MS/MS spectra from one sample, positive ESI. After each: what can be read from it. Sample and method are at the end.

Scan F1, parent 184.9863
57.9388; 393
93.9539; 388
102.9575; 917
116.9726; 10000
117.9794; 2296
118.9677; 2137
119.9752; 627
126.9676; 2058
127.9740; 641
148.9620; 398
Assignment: Reads as inorganic or metal-containing ion. (p = 0.80). RT 749 s.

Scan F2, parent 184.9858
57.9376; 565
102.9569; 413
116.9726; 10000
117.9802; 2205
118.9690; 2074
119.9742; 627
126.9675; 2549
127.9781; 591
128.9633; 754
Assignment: Reads as inorganic or metal-containing ion. (p = 0.80). RT 716 s.

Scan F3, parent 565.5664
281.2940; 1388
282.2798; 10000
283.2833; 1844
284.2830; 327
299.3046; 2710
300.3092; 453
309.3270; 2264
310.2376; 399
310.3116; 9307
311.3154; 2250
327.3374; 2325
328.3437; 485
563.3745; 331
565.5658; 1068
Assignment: Tentatively N-[2-(hexadecanoylamino)ethyl]octadecanamide, CCCCCCCCCCCCCCCCCC(=O)NCCNC(=O)CCCCCCCCCCCCCCC or a related isomer (C36H72N2O2, [M+H]+). (p = 0.64). RT 784 s.
Peaks:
282.2798 = C18H36NO+
309.3270 = C20H41N2+
310.3116 = C20H40NO+
327.3374 = C20H43N2O+
565.5658 = C36H73N2O2+ precursor
Structure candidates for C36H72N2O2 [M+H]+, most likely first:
N-[2-(hexadecanoylamino)ethyl]octadecanamide, CCCCCCCCCCCCCCCCCC(=O)NCCNC(=O)CCCCCCCCCCCCCCC, p=0.64
other, p=0.36

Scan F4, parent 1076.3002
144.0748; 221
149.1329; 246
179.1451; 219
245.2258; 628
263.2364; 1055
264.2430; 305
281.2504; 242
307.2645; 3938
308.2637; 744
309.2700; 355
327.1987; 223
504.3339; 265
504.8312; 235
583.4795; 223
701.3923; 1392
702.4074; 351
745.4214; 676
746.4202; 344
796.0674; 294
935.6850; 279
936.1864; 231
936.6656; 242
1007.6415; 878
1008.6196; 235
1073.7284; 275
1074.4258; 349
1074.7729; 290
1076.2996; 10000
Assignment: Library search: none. No confident formula. Low-mass fragments fit 149.1329 C11H17+. RT 709 s.

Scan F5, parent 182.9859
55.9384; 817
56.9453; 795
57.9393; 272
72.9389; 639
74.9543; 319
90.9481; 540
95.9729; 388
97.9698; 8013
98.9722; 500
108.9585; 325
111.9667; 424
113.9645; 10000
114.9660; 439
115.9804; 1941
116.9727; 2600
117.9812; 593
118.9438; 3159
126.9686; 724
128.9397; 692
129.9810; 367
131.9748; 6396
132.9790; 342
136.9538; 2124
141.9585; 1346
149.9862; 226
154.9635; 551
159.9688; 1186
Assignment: Reads as inorganic or metal-containing ion. (p = 0.80). RT 801 s.

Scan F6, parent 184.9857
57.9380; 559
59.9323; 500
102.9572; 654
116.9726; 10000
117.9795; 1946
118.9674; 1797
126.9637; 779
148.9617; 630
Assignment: Reads as inorganic or metal-containing ion. (p = 0.80). RT 780 s.

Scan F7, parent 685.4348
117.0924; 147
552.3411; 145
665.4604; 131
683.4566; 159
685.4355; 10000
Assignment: Ion formula probably C42H63NaO4P+. This ion alone may not settle the call. RT 706 s.

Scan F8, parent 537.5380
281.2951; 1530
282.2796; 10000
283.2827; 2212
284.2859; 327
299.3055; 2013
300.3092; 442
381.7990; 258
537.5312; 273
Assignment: Tentatively N-[2-(hexadecanoylamino)ethyl]hexadecanamide, CCCCCCCCCCCCCCCC(=O)NCCNC(=O)CCCCCCCCCCCCCCC or a related isomer (C34H68N2O2, [M+H]+). (p = 0.68). RT 716 s.
Peaks:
281.2951 = C18H37N2+
282.2796 = C18H36NO+
Structure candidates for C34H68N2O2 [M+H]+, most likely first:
N-[2-(hexadecanoylamino)ethyl]hexadecanamide, CCCCCCCCCCCCCCCC(=O)NCCNC(=O)CCCCCCCCCCCCCCC, p=0.68
other, p=0.32

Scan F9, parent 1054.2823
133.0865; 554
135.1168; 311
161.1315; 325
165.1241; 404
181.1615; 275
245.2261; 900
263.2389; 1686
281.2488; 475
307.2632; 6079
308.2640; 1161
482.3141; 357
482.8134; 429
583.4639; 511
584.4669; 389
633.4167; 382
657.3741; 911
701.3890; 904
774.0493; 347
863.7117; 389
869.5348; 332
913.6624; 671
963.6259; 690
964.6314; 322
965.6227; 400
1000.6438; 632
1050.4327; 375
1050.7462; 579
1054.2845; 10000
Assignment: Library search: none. No confident formula. Low-mass fragments fit 165.1241 C6H17N2O3+, 135.1168 C10H15+. RT 768 s.

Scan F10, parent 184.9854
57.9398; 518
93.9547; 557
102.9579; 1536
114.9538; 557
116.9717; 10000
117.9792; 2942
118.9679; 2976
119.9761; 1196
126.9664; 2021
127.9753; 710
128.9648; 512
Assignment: Reads as inorganic or metal-containing ion. (p = 0.80). RT 778 s.

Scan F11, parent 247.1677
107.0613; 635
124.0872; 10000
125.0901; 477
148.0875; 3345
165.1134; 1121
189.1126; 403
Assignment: Ion formula probably C12H19N6+. (p = 0.74). RT 788 s.
Peaks:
107.0613 = C6H7N2+
124.0872 = C6H10N3+
148.0875 = C8H10N3+ loss of C4H9N3

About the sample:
Source given for the study: food metagenome
Mass spectrometer: maXis
Food category: food_source_plant
Material: Grain_mixtures_zoo_foods_corn_base
Extract: ethanol-water (19:1)
Method: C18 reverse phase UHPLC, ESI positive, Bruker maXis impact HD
Setting: solid material, frozen
Study: GFOP - Food - Beverage - Data set 1
